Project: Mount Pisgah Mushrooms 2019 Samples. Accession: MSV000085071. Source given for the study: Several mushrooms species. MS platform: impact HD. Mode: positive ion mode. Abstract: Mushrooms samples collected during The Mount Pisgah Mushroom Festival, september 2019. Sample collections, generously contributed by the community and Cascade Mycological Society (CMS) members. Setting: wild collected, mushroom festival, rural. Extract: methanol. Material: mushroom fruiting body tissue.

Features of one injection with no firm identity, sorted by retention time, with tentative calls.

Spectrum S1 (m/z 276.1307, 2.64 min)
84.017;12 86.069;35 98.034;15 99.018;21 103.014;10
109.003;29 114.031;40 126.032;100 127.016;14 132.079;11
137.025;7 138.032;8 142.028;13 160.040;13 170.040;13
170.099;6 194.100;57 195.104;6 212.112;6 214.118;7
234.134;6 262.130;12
By mass alone: 99.018 C3H3N2O2+, 98.034 C3H4N3O+.

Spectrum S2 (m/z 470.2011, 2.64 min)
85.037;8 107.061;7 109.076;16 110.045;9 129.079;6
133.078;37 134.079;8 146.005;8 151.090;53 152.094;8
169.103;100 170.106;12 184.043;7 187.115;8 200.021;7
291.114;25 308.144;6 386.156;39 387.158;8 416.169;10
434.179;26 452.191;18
Precursor loses H2O to 452.191, 2 H2O to 434.179. By mass alone: 109.076 C6H9N2+.

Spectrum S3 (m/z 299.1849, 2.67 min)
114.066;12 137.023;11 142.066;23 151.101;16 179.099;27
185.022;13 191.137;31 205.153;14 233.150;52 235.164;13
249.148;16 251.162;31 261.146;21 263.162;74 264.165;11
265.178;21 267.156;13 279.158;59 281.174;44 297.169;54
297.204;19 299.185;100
Precursor loses H2O to 281.174, 2 H2O to 263.162.

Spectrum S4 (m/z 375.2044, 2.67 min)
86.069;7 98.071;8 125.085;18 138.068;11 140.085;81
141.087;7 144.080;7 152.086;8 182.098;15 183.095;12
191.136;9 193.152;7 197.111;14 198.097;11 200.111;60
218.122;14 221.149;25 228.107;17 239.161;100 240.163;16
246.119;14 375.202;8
By mass alone: 98.071 C4H8N3+.

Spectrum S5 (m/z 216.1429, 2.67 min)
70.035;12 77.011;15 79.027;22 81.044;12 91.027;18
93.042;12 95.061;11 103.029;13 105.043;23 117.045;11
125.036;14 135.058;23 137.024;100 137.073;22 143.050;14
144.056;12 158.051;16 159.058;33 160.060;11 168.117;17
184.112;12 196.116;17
Unknown.

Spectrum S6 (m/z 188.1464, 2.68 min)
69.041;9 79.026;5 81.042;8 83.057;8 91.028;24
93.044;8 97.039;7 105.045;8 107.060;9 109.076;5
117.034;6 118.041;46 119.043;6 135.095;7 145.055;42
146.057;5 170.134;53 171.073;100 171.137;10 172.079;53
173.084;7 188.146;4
Precursor loses H2O to 170.134.

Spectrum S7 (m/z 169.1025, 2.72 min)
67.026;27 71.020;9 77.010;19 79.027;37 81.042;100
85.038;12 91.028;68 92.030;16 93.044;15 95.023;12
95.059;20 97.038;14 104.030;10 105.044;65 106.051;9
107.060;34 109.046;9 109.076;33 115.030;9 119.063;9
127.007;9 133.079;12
Unknown.

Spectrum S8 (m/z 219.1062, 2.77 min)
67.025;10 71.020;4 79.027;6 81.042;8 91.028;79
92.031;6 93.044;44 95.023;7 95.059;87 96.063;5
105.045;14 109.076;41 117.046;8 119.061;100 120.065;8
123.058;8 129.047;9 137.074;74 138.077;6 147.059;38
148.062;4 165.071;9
No confident match or formula.

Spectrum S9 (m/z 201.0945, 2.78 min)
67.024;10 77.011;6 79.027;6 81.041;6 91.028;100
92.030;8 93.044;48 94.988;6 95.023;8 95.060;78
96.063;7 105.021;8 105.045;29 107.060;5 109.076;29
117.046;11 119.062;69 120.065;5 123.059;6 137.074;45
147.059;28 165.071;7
No annotation.

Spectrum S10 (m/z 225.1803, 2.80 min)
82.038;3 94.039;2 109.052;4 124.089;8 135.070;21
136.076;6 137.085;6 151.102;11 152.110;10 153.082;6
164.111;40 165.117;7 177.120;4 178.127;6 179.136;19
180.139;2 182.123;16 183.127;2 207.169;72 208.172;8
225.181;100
Precursor loses H2O to 207.169.

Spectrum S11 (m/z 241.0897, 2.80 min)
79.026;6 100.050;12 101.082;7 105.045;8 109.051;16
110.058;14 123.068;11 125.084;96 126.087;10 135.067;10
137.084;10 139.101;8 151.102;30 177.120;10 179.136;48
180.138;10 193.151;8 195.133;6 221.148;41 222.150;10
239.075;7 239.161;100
By mass alone: 101.082 C3H9N4+, 100.050 C3H6N3O+.

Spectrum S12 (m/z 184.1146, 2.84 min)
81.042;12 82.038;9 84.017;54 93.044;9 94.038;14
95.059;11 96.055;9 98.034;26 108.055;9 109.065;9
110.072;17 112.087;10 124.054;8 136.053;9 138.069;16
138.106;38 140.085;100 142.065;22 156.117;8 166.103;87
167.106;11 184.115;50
Precursor loses H2O to 166.103.

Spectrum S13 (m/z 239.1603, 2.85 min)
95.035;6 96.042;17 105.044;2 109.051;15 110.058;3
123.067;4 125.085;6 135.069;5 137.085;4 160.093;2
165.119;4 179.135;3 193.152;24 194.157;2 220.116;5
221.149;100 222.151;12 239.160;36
Precursor loses H2O to 221.149. By mass alone: 95.035 C3H3N4+. Formula candidates: C9H23N2O5+, score 0.31.

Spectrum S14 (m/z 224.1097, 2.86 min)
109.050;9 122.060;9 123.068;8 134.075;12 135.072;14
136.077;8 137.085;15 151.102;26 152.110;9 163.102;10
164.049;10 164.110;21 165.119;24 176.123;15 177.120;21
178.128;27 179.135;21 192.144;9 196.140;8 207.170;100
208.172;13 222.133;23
By mass alone: 122.060 C7H8NO+.

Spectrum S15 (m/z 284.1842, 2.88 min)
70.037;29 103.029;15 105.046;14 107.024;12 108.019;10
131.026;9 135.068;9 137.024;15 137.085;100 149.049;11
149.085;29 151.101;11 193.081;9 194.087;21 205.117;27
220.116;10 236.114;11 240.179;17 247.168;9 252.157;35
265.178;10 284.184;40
Precursor loses CH4O to 252.157.

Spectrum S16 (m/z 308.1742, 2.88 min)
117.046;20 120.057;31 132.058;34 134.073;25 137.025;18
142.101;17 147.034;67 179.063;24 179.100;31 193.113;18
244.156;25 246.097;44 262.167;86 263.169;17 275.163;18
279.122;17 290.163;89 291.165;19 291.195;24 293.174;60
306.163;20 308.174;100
Precursor loses H2O to 290.163.

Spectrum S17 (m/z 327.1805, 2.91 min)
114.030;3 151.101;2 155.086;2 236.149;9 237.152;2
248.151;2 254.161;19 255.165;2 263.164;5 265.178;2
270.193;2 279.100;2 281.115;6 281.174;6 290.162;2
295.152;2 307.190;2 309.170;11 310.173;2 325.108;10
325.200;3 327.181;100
Precursor loses H2O to 309.170, CH2O2 to 281.174, CH2O2 + H2O to 263.164.

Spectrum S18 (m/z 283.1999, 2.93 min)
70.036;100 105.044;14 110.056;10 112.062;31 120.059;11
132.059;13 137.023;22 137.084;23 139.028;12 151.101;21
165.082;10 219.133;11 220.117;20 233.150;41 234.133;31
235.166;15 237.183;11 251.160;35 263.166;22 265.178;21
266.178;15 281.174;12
No confident match or formula.

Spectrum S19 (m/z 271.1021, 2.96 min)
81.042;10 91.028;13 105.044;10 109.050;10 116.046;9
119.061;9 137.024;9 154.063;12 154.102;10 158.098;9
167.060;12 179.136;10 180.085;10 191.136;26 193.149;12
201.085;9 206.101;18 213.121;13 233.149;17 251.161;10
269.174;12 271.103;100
Precursor loses HPO3 to 191.136.

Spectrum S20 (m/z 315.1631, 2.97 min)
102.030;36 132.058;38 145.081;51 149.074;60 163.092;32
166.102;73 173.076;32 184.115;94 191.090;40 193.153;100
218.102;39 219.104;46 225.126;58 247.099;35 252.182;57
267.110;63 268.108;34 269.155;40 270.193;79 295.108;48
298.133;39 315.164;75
Precursor loses C5H8 to 247.099.

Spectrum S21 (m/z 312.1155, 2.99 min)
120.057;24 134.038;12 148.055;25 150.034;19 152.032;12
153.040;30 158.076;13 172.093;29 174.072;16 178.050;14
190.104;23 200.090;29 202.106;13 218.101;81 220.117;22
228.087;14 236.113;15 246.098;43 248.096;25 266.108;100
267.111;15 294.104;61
Precursor loses H2O to 294.104.

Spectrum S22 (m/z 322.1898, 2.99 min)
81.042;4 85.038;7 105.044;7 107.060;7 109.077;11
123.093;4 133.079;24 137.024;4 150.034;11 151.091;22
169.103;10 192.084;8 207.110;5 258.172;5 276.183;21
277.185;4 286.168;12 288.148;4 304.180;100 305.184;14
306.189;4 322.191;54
Precursor loses 2 H2O to 286.168, CH2O2 to 276.183. By mass alone: 109.077 C6H9N2+, 107.060 C6H7N2+, 105.044 C6H5N2+.
